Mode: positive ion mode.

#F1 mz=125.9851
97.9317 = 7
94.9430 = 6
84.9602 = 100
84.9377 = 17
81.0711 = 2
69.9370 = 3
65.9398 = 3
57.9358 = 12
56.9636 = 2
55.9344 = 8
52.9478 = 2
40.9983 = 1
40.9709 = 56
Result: Likely inorganic or metal-containing ion. Confidence 0.80.

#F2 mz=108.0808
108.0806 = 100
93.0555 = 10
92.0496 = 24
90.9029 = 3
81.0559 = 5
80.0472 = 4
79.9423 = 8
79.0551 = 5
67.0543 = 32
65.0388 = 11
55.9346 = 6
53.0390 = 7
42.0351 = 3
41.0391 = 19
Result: Best ion formula, uncertain: C7H10N+. The call may need more than this one scan. Confidence 0.84.
Assigned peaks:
- 41.0391: C3H5+
- 53.0390: C4H5+
- 65.0388: C5H5+
- 67.0543: C5H7+
- 92.0496: C6H6N+
- 108.0806: precursor

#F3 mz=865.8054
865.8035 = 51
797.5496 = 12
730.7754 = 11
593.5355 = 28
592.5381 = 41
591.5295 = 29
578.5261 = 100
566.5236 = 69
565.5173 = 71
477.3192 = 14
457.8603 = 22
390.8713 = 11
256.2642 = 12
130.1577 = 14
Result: Ion formula C54H106NO6+; adduct and structure open. Class: Glycerolipids. The selected precursor is its M+1 isotope peak. Confidence 0.91.

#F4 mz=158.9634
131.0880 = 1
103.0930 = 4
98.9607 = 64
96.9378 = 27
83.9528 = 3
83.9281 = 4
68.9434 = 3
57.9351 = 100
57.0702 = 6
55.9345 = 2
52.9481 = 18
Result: Likely inorganic or metal-containing ion. Confidence 0.80.

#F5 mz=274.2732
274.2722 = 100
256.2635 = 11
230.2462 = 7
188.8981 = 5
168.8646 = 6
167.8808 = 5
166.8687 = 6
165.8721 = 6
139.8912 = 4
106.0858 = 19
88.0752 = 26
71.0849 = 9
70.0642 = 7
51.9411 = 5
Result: [M+H]+ of C16H35NO2; a weak lead is Lauryldiethanolamine, CCCCCCCCCCCCN(CCO)CCO or something close to it. Confidence 0.58.
Assigned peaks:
- 70.0642: C4H8N+
- 71.0849: C5H11+
- 88.0752: C4H10NO+
- 106.0858: C4H12NO2+
- 256.2635: C16H34NO+
- 274.2722: precursor
Candidates, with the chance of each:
- Lauryldiethanolamine, CCCCCCCCCCCCN(CCO)CCO as [M+H]+ (0.58)
- Palmitic acid, CCCCCCCCCCCCCCCC(=O)O as [M+NH4]+ (0.33)
- something else (0.09)

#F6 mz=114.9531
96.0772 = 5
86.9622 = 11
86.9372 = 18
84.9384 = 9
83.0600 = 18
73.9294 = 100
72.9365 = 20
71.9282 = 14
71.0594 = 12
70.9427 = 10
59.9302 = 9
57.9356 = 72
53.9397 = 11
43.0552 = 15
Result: Likely inorganic or metal-containing ion. Confidence 0.80.

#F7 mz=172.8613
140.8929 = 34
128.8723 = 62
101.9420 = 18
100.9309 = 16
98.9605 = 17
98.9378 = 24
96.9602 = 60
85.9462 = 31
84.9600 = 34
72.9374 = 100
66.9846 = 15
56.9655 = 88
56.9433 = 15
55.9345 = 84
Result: Likely inorganic or metal-containing ion. Confidence 0.65.

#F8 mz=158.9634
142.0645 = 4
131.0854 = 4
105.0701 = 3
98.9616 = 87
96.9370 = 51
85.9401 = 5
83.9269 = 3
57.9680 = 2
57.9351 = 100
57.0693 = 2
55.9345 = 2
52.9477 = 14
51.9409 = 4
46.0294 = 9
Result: Likely inorganic or metal-containing ion. Confidence 0.80.

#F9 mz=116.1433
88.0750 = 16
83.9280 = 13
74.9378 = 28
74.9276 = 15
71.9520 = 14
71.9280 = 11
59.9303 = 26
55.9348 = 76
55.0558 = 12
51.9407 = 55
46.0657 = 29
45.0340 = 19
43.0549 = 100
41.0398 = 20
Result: Ion C7H18N+, likely [M+H]+ of C7H17N; structure open. Some main peaks are unassigned, so the spectrum may be mixed.

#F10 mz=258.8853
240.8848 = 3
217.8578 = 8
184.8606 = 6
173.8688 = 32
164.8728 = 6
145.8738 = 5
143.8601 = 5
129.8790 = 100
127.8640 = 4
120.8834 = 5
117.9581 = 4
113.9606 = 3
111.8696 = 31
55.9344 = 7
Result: Likely inorganic or metal-containing ion. Confidence 0.80.

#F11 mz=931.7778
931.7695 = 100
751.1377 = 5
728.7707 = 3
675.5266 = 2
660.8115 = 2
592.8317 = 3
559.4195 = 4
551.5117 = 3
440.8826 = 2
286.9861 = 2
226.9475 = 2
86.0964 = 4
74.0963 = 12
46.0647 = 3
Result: Fragments with one fitting formula: 86.0964 C5H12N+, 74.0963 C4H12N+, 46.0647 C2H8N+. Commonly read as 86.0964 (leucine or isoleucine immonium), though other structures fit.

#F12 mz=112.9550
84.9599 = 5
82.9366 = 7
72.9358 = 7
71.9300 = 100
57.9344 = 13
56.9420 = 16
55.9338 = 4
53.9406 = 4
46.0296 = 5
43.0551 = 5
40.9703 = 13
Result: Likely inorganic or metal-containing ion. Confidence 0.80.

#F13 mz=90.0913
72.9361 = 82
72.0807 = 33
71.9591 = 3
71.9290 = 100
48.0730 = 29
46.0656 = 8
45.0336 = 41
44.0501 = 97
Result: Ion C4H12NO+, likely [M+H]+ of C4H11NO; structure open. Some main peaks are unassigned, so the spectrum may be mixed.

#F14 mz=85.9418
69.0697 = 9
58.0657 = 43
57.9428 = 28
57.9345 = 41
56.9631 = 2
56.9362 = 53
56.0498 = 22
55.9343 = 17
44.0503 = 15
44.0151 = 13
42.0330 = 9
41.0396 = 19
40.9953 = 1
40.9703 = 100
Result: Unknown.

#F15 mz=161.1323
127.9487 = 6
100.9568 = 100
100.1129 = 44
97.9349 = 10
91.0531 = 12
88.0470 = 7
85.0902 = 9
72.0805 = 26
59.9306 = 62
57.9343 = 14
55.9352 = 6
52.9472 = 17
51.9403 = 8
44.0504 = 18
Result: Best ion formula, uncertain: C12H17+. The call may need more than this one scan. Some main peaks are unassigned, so the spectrum may be mixed.

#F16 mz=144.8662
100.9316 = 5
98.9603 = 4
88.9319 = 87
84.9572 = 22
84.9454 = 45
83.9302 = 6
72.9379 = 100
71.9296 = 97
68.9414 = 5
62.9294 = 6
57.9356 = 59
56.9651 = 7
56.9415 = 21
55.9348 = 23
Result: Likely inorganic or metal-containing ion. Confidence 0.80.

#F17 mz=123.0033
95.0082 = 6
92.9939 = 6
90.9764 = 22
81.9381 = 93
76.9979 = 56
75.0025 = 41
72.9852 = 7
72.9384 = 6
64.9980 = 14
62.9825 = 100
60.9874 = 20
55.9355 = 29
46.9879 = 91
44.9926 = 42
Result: Neutral losses: CH4O to 90.9764, CH2O2 to 76.9979, C2H4O2 to 62.9825.

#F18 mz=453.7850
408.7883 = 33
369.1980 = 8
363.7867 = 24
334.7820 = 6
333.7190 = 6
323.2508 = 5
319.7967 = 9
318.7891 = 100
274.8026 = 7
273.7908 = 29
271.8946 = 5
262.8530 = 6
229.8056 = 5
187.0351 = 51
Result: Likely inorganic or metal-containing ion. Confidence 0.80.

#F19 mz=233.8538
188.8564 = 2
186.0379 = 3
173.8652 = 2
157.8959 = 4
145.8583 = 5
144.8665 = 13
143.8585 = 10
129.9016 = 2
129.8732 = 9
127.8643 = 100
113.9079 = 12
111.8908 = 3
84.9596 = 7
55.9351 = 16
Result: Likely inorganic or metal-containing ion. Confidence 0.80.

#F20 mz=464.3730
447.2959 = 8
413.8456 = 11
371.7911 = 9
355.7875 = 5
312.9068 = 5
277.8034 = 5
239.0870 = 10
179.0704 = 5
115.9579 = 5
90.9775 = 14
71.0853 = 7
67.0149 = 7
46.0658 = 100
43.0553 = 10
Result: Best ion formula, uncertain: C28H50NO4+. Confidence 0.86.
Assigned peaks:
- 46.0658: C2H8N+
- 71.0853: C5H11+
- 179.0704: C10H11O3+

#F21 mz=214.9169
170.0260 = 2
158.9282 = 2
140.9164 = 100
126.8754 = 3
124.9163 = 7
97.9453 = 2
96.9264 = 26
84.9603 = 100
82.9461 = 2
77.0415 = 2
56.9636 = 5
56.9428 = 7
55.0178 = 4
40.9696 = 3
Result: Likely inorganic or metal-containing ion. Confidence 0.80.

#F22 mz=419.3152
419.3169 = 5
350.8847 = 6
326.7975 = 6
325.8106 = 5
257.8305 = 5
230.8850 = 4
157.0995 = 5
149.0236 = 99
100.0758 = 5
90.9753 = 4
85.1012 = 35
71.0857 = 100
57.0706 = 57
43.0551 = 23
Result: [M+H]+ of C26H42O4; a weak lead is Diisononyl phthalate, CC(C)CCCCCCOC(=O)c1ccccc1C(=O)OCCCCCCC(C)C or something close to it. Class: Benzene and substituted derivatives. This scan alone may not settle the call. Confidence 0.54.
Assigned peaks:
- 43.0551: C3H7+
- 57.0706: C4H9+
- 71.0857: C5H11+
- 85.1012: C6H13+
- 149.0236: C8H5O3+
- 419.3169: precursor
Candidates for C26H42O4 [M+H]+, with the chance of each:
- Diisononyl phthalate, CC(C)CCCCCCOC(=O)c1ccccc1C(=O)OCCCCCCC(C)C (0.54)
- Bis(3,5,5-trimethylhexyl) phthalate, CC(CCOC(=O)c1ccccc1C(=O)OCCC(C)CC(C)(C)C)CC(C)(C)C (0.05)
- bis(2,4-dimethylheptyl) benzene-1,2-dicarboxylate, CCCC(C)CC(C)COC(=O)c1ccccc1C(=O)OCC(C)CC(C)CCC (0.03)
- something else (0.38)

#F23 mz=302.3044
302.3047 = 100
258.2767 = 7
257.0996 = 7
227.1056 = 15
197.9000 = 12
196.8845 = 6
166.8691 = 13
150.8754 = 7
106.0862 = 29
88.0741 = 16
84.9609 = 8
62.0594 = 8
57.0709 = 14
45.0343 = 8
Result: Ion formula C18H40NO2+; adduct and structure open.

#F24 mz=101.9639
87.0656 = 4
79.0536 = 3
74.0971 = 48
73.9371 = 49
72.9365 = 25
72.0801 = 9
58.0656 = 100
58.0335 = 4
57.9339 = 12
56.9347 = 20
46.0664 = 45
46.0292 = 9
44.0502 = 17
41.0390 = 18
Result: No annotation.

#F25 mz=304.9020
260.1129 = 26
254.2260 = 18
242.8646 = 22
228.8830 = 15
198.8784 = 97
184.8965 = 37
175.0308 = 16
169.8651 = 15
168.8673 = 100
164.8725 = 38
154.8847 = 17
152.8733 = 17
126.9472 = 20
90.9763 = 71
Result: Likely inorganic or metal-containing ion. Confidence 0.80.

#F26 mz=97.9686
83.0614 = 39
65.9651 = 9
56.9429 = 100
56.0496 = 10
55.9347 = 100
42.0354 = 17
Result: Likely inorganic or metal-containing ion. Confidence 0.80.

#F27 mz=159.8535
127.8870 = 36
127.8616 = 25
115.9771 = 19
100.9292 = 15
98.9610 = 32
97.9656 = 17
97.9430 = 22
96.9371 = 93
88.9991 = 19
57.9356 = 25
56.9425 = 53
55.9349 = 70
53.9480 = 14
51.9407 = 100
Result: Likely inorganic or metal-containing ion. Confidence 0.80.

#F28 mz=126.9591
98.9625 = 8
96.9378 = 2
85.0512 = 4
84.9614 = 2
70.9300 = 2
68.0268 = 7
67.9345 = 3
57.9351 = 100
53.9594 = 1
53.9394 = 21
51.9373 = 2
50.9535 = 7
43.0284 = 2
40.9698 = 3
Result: Likely inorganic or metal-containing ion. Confidence 0.80.

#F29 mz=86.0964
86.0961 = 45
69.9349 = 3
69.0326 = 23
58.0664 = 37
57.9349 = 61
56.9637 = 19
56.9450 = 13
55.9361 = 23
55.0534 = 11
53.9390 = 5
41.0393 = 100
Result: Ion formula C5H12N+; adduct and structure open.

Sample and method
Organism or sample type: Homo sapiens
MS platform: 6545 Q-TOF LC/MS
Title: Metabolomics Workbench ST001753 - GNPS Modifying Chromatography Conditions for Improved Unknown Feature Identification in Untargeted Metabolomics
Keywords: GNPS
